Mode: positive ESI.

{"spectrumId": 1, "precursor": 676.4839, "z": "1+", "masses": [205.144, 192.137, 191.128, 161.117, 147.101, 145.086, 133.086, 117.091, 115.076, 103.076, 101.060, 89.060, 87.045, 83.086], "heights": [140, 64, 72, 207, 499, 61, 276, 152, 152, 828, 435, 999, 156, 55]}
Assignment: Likely formula C32H66O13 ([M+NH4]+, ion C32H70NO13+). Confidence 0.80. Eluted at 7.7 min.
Fragment ions: 205.144 C10H21O4+; 191.128 C9H19O4+; 161.117 C8H17O3+; 147.101 C7H15O3+; 145.086 C7H13O3+; 133.086 C6H13O3+; 117.091 C6H13O2+; 115.076 C6H11O2+; 103.076 C5H11O2+; 101.060 C5H9O2+; 89.060 C4H9O2+; 87.045 C4H7O2+; 83.086 C6H11+

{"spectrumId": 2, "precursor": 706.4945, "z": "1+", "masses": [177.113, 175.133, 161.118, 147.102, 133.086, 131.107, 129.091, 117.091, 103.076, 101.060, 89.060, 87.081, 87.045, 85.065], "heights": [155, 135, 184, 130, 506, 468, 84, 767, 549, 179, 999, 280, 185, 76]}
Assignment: Ion formula probably C33H72NO14+. Confidence 0.53. Eluted at 7.8 min.
Fragment ions: 177.113 C8H17O4+; 175.133 C9H19O3+; 161.118 C8H17O3+; 147.102 C7H15O3+; 133.086 C6H13O3+; 131.107 C7H15O2+; 129.091 C7H13O2+; 117.091 C6H13O2+; 103.076 C5H11O2+; 101.060 C5H9O2+; 89.060 C4H9O2+; 87.081 C5H11O+; 87.045 C4H7O2+; 85.065 C5H9O+

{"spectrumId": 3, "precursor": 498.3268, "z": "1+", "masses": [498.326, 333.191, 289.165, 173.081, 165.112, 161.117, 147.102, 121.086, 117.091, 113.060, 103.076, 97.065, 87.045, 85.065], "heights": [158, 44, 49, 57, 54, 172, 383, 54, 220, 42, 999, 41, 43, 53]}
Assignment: Ion formula probably C23H48NO10+. Confidence 0.57. Eluted at 7.4 min.
Fragment ions: 498.326 precursor; 173.081 C8H13O4+; 165.112 C7H17O4+; 161.117 C8H17O3+; 147.102 C7H15O3+; 121.086 C5H13O3+; 117.091 C6H13O2+; 113.060 C6H9O2+; 103.076 C5H11O2+; 97.065 C6H9O+; 87.045 C4H7O2+; 85.065 C5H9O+

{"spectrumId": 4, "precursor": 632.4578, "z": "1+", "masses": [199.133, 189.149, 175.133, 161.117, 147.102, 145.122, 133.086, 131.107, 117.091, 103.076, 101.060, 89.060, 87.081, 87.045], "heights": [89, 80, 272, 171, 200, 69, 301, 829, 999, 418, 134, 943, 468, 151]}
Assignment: Likely formula C30H62O12 ([M+NH4]+, ion C30H66NO12+). Likely class: Organooxygen compounds. Confidence 0.90. Eluted at 8.2 min.
Fragment ions: 199.133 C11H19O3+; 189.149 C10H21O3+; 175.133 C9H19O3+; 161.117 C8H17O3+; 147.102 C7H15O3+; 145.122 C8H17O2+; 133.086 C6H13O3+; 131.107 C7H15O2+; 117.091 C6H13O2+; 103.076 C5H11O2+; 101.060 C5H9O2+; 89.060 C4H9O2+; 87.081 C5H11O+; 87.045 C4H7O2+

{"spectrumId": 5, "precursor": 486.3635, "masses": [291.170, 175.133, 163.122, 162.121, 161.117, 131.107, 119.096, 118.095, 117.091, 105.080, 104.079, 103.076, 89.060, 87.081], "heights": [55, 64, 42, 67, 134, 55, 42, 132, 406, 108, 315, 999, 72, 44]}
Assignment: Likely formula C23H48O9 ([M+NH4]+, ion C23H52NO9+). This scan alone may not settle the call. Confidence 0.92. Eluted at 8.1 min.
Structure candidates for C23H48O9 [M+NH4]+, most likely first: CCCCOCCOCCOCCOCCOCCOCCOCCOCCOCCC (in silico) 0.09; CCCCOCCOCCOCCOCCOCCOCCOCCOCCOC(C)C 0.07; none of these 0.84
Fragment ions: 175.133 C9H19O3+; 161.117 C8H17O3+; 131.107 C7H15O2+; 117.091 C6H13O2+; 103.076 C5H11O2+; 89.060 C4H9O2+; 87.081 C5H11O+

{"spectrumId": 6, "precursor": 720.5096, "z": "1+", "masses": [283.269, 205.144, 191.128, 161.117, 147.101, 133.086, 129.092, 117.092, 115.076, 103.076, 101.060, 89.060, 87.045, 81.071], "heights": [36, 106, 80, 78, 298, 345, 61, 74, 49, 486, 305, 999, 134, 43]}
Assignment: Ion formula probably C34H74NO14+. Confidence 0.65. Eluted at 7.8 min.
Fragment ions: 205.144 C10H21O4+; 191.128 C9H19O4+; 161.117 C8H17O3+; 147.101 C7H15O3+; 133.086 C6H13O3+; 129.092 C7H13O2+; 117.092 C6H13O2+; 115.076 C6H11O2+; 103.076 C5H11O2+; 101.060 C5H9O2+; 89.060 C4H9O2+; 87.045 C4H7O2+; 81.071 C6H9+

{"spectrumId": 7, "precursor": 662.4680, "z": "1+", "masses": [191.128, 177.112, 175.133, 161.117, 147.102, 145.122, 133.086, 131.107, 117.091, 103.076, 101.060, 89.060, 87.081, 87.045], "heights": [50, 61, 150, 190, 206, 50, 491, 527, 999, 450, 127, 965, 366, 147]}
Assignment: Likely formula C31H64O13 ([M+NH4]+, ion C31H68NO13+). Likely class: Organooxygen compounds. Confidence 0.78. Eluted at 7.7 min.
Fragment ions: 191.128 C9H19O4+; 177.112 C8H17O4+; 175.133 C9H19O3+; 161.117 C8H17O3+; 147.102 C7H15O3+; 145.122 C8H17O2+; 133.086 C6H13O3+; 131.107 C7H15O2+; 117.091 C6H13O2+; 103.076 C5H11O2+; 101.060 C5H9O2+; 89.060 C4H9O2+; 87.081 C5H11O+; 87.045 C4H7O2+

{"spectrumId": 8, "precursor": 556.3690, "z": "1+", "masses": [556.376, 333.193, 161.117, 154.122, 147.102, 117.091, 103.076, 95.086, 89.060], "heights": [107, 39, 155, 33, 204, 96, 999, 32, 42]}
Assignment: Ion formula probably C26H54NO11+. Confidence 0.51. Eluted at 8.1 min.
Fragment ions: 556.376 precursor; 161.117 C8H17O3+; 147.102 C7H15O3+; 117.091 C6H13O2+; 103.076 C5H11O2+; 89.060 C4H9O2+

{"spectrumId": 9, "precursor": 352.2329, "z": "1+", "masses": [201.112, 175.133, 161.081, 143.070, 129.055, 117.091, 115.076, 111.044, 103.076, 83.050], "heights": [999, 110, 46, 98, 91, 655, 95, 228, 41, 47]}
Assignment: Ion formula probably C16H34NO7+. Some main peaks are unassigned, so the spectrum may be mixed. Eluted at 8.1 min.

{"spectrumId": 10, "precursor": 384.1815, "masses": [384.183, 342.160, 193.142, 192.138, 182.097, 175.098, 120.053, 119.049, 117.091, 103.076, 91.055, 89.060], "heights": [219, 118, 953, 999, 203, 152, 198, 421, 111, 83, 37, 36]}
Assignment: Small ions: 117.091 C6H13O2+, 103.076 C5H11O2+. Eluted at 7.6 min.

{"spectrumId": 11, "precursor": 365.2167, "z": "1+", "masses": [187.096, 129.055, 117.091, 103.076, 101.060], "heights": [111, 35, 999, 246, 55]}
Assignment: Likely formula C17H32O8 ([M+H]+, ion C17H33O8+). Confidence 0.79. Eluted at 7.5 min.
Fragment ions: 187.096 C9H15O4+; 117.091 C6H13O2+; 103.076 C5H11O2+; 101.060 C5H9O2+

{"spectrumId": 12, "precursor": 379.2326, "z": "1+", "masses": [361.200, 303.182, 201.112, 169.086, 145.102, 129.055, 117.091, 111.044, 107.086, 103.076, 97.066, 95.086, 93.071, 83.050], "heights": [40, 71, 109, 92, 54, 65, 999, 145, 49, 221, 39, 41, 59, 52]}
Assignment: Ion formula probably C18H35O8+. Confidence 0.59. Eluted at 8.0 min.
Structure candidates for C18H34O8 [M+H]+, most likely first: C=C(CCOCCOCCOCC)C(=O)OCCOCCOCCOC 0.14; bis[2,2-bis(hydroxymethyl)butyl] hexanedioate, CCC(CO)(CO)COC(=O)CCCCC(=O)OCC(CC)(CO)CO 0.08; bis(1,1-diethoxyethyl) hexanedioate, CCOC(C)(OCC)OC(=O)CCCCC(=O)OC(C)(OCC)OCC 0.04; none of these 0.74
Fragment ions: 303.182 C15H27O6+ (C3H8O2 lost); 169.086 C9H13O3+; 145.102 C11H13+; 129.055 C6H9O3+; 117.091 C6H13O2+; 111.044 C6H7O2+; 107.086 C8H11+; 103.076 C5H11O2+; 95.086 C7H11+; 93.071 C7H9+; 83.050 C5H7O+

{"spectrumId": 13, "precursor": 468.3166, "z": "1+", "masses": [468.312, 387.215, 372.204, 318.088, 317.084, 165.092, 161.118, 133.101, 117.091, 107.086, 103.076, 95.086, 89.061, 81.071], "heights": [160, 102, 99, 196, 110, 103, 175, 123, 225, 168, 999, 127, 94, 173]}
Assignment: Formula candidates: C22H46NO9+, score 0.59. If right, neutral C22H42O9, [M+NH4]+. If C22H46NO9+: fragments: 165.092 C10H13O2+, 161.118 C8H17O3+, 133.101 C10H13+, 117.091 C6H13O2+, 107.086 C8H11+, 103.076 C5H11O2+, 95.086 C7H11+, 89.061 C4H9O2+, 81.071 C6H9+. Eluted at 8.0 min.

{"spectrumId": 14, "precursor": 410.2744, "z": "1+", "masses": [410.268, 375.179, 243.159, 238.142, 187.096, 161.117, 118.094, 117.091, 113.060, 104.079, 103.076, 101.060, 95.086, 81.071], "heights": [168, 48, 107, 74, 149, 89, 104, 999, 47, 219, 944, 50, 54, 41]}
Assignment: Formula candidates: C19H40NO8+, score 0.58. If right, neutral C19H36O8, [M+NH4]+. If C19H40NO8+: fragments: 187.096 C9H15O4+, 161.117 C8H17O3+, 117.091 C6H13O2+, 113.060 C6H9O2+, 103.076 C5H11O2+, 101.060 C5H9O2+, 95.086 C7H11+, 81.071 C6H9+. Eluted at 7.4 min.

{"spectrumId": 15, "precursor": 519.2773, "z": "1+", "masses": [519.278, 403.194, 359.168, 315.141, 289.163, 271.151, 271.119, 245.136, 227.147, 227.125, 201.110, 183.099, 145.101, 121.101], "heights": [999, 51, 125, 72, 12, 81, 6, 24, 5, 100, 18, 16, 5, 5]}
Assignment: Likely formula C23H44O11 ([M+Na]+, ion C23H44NaO11+). Another ion of the same compound would help confirm this. Confidence 0.91. Eluted at 7.5 min.
Fragment ions: 519.278 precursor; 403.194 C17H32NaO9+; 315.141 C13H24NaO7+; 289.163 C12H26NaO6+; 271.119 C13H19O6+; 245.136 C10H22NaO5+; 227.125 C10H20NaO4+; 201.110 C8H18NaO4+; 183.099 C8H16NaO3+; 145.101 C11H13+; 121.101 C9H13+

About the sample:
Source given for the study: environmental samples
Acquired on: Q Exactive
Preparation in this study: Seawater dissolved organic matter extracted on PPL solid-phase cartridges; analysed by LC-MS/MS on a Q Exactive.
Sample: extract: PPL solid phase extraction; setting: coastal survey (MBHUI); material: seawater dissolved organic matter (PPL extract)
Project: Hawaii SMART and MBHUI coastal survey by LC-MS/MS
Tags: DOM, Hawaii, Non-targeted LC-MS/MS
